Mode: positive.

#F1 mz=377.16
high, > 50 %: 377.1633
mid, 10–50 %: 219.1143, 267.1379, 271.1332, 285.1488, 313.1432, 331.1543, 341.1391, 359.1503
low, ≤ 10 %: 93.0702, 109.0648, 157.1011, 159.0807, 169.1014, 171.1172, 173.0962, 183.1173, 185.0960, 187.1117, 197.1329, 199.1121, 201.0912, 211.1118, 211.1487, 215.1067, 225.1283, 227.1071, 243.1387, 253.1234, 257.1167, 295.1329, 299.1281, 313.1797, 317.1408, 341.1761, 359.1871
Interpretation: Small ions: 171.1172 C13H15+, 169.1014 C13H13+, 109.0648 C7H9O+, 93.0702 C7H9+. No confident formula. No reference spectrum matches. RT = 338 s

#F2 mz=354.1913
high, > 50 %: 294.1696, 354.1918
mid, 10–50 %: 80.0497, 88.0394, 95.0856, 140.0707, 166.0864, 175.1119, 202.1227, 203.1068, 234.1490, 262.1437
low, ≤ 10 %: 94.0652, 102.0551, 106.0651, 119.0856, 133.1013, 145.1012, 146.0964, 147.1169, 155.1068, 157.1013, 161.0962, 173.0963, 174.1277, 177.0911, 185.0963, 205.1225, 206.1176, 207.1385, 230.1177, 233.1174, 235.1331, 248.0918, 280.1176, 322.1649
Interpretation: Small ions: 174.1277 C12H16N+, 155.1068 C9H15O2+, 146.0964 C10H12N+, 140.0707 C7H10NO2+, 119.0856 C9H11+, 102.0551 C4H8NO2+, 95.0856 C7H11+, 88.0394 C3H6NO2+, 80.0497 C5H6N+. No confident formula. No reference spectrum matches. RT = 340 s

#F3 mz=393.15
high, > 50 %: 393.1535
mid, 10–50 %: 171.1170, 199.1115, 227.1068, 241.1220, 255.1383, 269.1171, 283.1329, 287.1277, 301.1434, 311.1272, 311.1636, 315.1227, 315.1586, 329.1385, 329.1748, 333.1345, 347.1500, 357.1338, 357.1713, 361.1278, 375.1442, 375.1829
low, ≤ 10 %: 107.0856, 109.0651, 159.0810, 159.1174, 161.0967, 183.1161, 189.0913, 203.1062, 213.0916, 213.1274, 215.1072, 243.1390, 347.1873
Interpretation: Reads as calcium adduct ion (CaC15H31NO6S+). (p = 0.73). RT = 341 s

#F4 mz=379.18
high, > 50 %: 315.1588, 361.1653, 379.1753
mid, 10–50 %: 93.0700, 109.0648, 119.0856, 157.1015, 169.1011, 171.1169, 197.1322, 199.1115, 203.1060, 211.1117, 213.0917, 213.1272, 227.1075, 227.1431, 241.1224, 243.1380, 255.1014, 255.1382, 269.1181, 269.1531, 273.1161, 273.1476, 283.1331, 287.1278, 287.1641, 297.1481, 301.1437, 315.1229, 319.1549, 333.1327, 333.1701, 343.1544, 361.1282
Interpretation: Reads as calcium adduct ion (CaC16H34NO4Cl+). (p = 0.55). RT = 344 s

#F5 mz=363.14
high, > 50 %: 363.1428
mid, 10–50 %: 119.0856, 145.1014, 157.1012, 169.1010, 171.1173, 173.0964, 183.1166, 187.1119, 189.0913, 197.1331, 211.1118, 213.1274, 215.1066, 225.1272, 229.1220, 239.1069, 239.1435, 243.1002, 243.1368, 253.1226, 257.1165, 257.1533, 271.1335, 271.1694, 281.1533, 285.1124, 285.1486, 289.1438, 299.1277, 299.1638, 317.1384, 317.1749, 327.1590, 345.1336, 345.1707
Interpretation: Small ions: 171.1173 C13H15+, 169.1010 C13H13+, 119.0856 C9H11+. No confident formula. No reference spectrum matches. RT = 345 s

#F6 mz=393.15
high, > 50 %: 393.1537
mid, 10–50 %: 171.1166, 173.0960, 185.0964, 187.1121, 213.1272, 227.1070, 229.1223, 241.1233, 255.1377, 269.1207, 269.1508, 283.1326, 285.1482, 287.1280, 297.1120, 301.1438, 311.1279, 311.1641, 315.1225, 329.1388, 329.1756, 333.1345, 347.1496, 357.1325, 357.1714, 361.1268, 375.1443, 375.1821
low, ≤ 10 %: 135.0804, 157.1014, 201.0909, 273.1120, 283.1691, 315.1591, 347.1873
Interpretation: Reads as calcium adduct ion (CaC15H31NO6S+). (p = 0.73). RT = 347 s

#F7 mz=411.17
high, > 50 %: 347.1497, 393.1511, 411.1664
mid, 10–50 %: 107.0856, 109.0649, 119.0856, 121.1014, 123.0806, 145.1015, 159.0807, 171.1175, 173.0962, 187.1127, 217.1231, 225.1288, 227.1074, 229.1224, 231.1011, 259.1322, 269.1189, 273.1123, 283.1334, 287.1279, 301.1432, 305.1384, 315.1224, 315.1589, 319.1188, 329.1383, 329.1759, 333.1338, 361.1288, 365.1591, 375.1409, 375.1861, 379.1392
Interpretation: Reads as calcium adduct ion (CaC16H34NO6Cl+). (p = 0.67). RT = 348 s

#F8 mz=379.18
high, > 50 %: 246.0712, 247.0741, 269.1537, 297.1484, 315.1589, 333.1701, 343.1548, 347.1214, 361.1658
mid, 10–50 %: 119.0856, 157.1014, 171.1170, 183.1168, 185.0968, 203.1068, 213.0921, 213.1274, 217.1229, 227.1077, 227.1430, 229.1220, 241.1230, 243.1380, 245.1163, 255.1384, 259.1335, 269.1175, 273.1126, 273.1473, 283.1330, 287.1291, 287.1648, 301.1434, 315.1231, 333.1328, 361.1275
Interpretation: Reads as calcium adduct ion (CaC16H34NO4Cl+). (p = 0.55). RT = 350 s

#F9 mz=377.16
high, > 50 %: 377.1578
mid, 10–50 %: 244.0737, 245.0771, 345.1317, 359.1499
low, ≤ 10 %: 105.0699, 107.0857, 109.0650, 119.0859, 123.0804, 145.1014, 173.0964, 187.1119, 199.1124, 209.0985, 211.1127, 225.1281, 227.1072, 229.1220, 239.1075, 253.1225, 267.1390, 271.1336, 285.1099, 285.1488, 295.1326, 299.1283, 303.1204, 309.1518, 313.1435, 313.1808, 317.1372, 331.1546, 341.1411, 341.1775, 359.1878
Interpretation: Small ions: 119.0859 C9H11+, 109.0650 C7H9O+, 107.0857 C8H11+, 105.0699 C8H9+. No confident formula. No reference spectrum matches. RT = 350 s

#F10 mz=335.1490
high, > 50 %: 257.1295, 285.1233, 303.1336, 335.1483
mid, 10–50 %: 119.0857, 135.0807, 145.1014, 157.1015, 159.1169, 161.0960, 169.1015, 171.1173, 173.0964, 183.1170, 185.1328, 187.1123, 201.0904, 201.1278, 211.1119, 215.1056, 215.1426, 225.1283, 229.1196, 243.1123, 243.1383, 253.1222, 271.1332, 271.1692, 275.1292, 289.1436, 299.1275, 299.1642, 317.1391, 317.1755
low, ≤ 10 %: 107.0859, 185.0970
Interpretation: Small ions: 171.1173 C13H15+, 169.1015 C13H13+, 135.0807 C9H11O+, 119.0857 C9H11+, 107.0859 C8H11+. No confident formula. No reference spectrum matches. RT = 351 s

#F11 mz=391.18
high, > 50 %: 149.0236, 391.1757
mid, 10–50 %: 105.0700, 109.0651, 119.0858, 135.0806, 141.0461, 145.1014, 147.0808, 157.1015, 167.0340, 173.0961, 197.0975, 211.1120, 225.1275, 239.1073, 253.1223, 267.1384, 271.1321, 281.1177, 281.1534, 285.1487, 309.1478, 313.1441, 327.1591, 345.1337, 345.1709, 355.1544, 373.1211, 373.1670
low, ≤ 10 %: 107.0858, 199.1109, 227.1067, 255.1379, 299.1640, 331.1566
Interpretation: Small ions: 135.0806 C9H11O+, 119.0858 C9H11+, 109.0651 C7H9O+, 107.0858 C8H11+, 105.0700 C8H9+. No confident formula. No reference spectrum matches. RT = 351 s

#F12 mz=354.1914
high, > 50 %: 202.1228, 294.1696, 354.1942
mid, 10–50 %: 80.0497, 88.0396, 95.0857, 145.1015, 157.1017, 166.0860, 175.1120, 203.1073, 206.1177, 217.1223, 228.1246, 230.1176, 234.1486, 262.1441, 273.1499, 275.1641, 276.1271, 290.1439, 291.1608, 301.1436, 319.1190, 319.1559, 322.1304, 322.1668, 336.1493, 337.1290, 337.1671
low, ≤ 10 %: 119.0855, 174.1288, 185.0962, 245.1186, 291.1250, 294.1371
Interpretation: Small ions: 119.0855 C9H11+, 95.0857 C7H11+, 88.0396 C3H6NO2+, 80.0497 C5H6N+. No confident formula. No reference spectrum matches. RT = 353 s

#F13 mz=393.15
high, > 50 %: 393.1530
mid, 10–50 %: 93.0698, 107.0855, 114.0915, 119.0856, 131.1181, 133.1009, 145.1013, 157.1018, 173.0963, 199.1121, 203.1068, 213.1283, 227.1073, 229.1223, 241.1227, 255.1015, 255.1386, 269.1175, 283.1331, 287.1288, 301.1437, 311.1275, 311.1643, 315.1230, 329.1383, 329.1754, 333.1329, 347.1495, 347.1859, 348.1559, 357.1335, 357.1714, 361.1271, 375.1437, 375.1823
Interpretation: Reads as calcium adduct ion (CaC15H31NO6S+). (p = 0.58). RT = 354 s

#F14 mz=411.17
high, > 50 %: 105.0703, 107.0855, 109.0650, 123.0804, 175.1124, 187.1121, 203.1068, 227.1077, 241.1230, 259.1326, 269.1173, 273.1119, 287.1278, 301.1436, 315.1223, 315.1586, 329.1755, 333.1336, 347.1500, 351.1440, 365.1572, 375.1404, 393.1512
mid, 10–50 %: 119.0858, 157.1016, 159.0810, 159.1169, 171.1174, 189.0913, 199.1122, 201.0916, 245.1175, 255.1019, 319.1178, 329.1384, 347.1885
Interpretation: Reads as calcium adduct ion (CaC16H34NO6Cl+). This scan alone may not settle the call. (p = 0.72). RT = 355 s

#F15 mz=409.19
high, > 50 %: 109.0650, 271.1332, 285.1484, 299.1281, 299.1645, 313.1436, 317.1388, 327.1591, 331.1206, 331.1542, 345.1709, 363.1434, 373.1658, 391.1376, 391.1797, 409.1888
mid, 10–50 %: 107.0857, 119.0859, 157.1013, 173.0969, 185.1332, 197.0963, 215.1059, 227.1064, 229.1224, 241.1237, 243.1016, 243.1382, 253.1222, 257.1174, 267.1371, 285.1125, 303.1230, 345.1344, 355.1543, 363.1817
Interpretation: Reads as calcium adduct ion (CaC17H36NO5Cl+). (p = 0.65). RT = 356 s

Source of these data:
Source given for the study: environmental samples
MS platform: Q Exactive
Extract: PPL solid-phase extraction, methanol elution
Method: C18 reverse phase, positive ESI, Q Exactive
Latitude and longitude as deposited: 34.85 N, 121.53 W
Material: seawater dissolved organic matter
Study: Marine Environmental Metabolomics CCE 2017
